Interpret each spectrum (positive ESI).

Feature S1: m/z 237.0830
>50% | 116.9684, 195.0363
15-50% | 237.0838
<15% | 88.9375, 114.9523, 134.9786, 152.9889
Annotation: Likely calcium adduct ion: CaC8H21O3S+. (p = 0.93). Elutes at 557 s.

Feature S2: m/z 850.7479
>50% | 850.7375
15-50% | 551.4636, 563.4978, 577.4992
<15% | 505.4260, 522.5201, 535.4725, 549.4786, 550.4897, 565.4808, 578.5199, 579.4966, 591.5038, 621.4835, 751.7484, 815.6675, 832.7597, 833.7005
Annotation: Tentative composition C52H100NO7+. A better scan would help confirm this. Elutes at 570 s.

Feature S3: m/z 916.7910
>50% | 881.7538, 916.7884
15-50% | 575.4985, 601.5166, 603.5326, 617.5099
<15% | 195.0359, 339.2887, 577.5191, 593.5087, 599.4990, 604.5359, 605.5413, 616.5039, 619.5259, 627.5288, 629.5460, 899.7584
Annotation: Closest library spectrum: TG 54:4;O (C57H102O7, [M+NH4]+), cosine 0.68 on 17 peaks; too weak to name it. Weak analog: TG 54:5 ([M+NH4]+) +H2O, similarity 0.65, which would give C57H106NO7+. Elutes at 570 s.

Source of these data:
Sample origin: Homo sapiens
Sample metadata: strain: Huh-7; method: positive mode QTOF; material: cultured liver cells
Data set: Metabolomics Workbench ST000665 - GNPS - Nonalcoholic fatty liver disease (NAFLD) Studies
Tags: Metabolomics Workbench, ST000665, MS analysis
